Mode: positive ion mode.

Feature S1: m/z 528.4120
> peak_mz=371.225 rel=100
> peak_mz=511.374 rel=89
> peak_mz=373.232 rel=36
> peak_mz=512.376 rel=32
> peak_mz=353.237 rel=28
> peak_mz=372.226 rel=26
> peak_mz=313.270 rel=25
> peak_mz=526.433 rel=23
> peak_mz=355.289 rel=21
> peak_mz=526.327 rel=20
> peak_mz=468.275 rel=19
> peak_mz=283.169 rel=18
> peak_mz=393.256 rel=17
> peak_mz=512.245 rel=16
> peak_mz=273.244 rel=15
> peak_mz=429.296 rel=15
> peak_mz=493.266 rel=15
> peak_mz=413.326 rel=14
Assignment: Best ion formula, uncertain: C26H58NO9+. A better scan would help confirm this. It comes off at 1398 s.

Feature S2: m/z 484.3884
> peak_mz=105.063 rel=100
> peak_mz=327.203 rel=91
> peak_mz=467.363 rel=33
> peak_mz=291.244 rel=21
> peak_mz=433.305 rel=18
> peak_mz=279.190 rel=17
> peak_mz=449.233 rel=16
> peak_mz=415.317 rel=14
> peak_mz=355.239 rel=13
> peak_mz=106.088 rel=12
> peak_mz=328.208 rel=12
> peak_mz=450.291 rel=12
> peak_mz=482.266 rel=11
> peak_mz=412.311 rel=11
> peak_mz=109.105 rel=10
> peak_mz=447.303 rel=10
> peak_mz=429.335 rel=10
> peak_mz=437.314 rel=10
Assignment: Neutral losses: NH3 to 467.363. Formula: undetermined. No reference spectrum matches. It comes off at 1401 s.

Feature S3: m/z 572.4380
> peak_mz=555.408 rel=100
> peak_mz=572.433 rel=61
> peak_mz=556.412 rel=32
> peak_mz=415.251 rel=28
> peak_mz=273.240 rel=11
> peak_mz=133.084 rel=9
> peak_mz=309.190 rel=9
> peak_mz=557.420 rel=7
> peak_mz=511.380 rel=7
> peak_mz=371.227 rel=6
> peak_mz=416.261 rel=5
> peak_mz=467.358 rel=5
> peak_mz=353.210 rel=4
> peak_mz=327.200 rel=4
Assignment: Neutral losses: NH3 to 555.408. Ion C28H62NO10+, likely [M+NH4]+ of C28H58O10; structure open. Likely class: Organooxygen compounds. It comes off at 1403 s.
Possible structures for C28H58O10 [M+NH4]+ (probability): CCCCCCCCCCOCCOCCOCCOCCOCCOCCOCCOCCOCCO 49% | CC(C)CCCCCCCOCCOCCOCCOCCOCCOCCOCCOCCOCCO 4% | not listed 47%

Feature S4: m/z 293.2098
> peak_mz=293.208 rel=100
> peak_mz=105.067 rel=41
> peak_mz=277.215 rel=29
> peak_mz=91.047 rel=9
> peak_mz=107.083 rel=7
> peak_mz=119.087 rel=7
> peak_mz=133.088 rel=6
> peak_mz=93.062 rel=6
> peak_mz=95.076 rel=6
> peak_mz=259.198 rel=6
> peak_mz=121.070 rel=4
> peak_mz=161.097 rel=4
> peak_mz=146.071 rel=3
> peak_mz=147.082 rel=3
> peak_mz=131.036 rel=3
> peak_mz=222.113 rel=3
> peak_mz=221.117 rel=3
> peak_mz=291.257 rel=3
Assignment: Formula: undetermined. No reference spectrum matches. It comes off at 1409 s.

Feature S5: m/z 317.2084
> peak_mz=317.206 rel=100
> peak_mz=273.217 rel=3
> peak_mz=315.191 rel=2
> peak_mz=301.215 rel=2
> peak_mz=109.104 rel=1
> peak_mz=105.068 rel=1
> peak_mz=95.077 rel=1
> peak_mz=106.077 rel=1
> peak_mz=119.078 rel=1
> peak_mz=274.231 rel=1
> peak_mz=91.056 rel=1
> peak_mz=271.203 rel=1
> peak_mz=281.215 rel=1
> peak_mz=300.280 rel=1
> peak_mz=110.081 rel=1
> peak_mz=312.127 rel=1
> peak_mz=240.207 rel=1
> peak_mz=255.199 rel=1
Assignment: Neutral losses: CO2 to 273.217, CH2O2 to 271.203. Formula: undetermined. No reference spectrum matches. It comes off at 1412 s.

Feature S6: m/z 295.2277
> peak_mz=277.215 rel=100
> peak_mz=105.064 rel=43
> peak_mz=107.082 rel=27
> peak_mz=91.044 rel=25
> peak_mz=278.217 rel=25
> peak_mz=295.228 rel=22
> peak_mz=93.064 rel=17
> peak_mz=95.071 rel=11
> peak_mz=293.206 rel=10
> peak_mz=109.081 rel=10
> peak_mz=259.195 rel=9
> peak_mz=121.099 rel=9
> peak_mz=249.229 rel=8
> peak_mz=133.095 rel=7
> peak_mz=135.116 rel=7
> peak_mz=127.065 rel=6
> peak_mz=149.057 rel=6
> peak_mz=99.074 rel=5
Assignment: Ion formula C18H31O3+; adduct and structure open. Much of the strong signal is not assigned to this ion. It comes off at 1416 s.

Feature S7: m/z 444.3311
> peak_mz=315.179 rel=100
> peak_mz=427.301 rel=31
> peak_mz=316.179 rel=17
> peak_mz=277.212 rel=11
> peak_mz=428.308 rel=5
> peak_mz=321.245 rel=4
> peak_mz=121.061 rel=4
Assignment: [M+NH4]+ of C24H42O6, probably CC(C)(C)CC(C)(C)c1ccc(OCCOCCOCCOCCOCCO)cc1. It comes off at 1442 s.
Possible structures for C24H42O6 [M+NH4]+ (probability): CC(C)(C)CC(C)(C)c1ccc(OCCOCCOCCOCCOCCO)cc1 74% | not listed 26%

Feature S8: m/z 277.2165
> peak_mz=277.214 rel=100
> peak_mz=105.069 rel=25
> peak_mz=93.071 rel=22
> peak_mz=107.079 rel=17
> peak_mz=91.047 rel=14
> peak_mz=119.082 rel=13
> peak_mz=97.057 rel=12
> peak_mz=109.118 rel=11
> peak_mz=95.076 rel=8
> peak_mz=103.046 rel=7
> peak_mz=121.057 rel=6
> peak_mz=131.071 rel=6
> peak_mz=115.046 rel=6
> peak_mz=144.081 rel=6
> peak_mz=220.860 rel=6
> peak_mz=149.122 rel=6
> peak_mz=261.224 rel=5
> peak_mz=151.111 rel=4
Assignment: Ion C18H29O2+, likely [M+H]+ of C18H28O2; structure open. It comes off at 1457 s.

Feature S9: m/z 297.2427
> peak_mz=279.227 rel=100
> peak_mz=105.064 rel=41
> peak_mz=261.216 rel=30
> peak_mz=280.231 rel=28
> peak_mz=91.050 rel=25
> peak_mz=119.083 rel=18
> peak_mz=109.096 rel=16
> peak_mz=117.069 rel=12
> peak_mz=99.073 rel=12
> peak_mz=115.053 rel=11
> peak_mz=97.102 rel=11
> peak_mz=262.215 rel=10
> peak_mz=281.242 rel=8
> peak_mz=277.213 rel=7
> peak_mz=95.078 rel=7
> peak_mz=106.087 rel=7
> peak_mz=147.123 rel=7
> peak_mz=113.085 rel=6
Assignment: Best ion formula, uncertain: C18H33O3+. Much of the strong signal is not assigned to this ion. It comes off at 1480 s.

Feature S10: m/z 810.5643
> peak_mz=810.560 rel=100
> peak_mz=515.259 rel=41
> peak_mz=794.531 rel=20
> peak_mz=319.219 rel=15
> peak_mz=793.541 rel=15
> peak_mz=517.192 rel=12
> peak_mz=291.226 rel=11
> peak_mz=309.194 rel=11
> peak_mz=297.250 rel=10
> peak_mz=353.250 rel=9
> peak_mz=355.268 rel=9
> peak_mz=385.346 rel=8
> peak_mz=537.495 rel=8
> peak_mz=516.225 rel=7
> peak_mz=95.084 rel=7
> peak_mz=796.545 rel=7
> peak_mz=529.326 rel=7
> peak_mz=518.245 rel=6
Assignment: Neutral losses: NH3 to 793.541. Best ion formula, uncertain: C41H80NO14+. A better scan would help confirm this. It comes off at 1510 s.

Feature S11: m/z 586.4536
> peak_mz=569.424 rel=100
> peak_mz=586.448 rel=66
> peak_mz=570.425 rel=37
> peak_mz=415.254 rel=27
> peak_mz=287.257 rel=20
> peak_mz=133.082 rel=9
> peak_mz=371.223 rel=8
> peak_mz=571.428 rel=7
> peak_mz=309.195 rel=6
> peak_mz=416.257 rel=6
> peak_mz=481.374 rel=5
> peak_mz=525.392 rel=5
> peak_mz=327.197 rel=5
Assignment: Best ion formula, uncertain: C29H64NO10+. Likely class: Organooxygen compounds. A better scan would help confirm this. It comes off at 1510 s.

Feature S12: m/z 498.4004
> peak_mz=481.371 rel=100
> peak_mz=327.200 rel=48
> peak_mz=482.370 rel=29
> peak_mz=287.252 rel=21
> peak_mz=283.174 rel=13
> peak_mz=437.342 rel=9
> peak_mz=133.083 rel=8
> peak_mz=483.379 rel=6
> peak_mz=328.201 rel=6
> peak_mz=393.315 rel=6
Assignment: Best ion formula, uncertain: C25H56NO8+. A better scan would help confirm this. It comes off at 1522 s.

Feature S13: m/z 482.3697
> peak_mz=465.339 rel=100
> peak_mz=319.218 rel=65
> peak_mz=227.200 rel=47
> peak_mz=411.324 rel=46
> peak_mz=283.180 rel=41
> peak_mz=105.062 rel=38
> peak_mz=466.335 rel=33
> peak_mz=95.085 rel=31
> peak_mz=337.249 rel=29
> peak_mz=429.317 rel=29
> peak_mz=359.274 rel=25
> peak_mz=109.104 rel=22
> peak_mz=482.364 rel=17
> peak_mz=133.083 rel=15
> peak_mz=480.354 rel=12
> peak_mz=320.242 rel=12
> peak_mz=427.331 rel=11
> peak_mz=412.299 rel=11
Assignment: Candidate ion formulas, none certain: C28H52NO3S+ (score 0.11, explains 56%). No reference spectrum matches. It comes off at 1523 s.

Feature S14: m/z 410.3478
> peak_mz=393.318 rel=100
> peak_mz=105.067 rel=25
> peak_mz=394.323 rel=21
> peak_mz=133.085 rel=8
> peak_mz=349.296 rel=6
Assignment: Candidate ion formulas, none certain: C25H48NOS+ (score 0.14, explains 37%). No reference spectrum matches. It comes off at 1533 s.

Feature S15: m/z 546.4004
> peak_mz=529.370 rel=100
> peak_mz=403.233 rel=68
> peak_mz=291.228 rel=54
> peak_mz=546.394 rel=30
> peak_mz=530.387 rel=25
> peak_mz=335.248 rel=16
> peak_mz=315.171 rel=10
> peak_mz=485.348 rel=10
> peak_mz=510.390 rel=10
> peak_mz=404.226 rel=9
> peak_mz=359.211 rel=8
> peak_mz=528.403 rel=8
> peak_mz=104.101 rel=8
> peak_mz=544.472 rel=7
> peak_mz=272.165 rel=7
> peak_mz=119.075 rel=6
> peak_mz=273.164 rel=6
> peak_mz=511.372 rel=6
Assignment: Best ion formula, uncertain: C29H56NO8+. A better scan would help confirm this. It comes off at 1542 s.

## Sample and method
Source: Niallia circulans
MS platform: micrOTOF-Q II
Study design: Marine bacterial isolates were grown in A1 liquid medium and extracted with ethyl acetate for molecular networking. The runs cover different isolates plus a medium control.
Preparation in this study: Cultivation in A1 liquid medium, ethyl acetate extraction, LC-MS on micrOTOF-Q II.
Sample: medium: A1 liquid medium; extract: ethyl acetate; material: culture extract
Project: Dataset Creation from GNPS Molcular Networking - LOTE03
Repository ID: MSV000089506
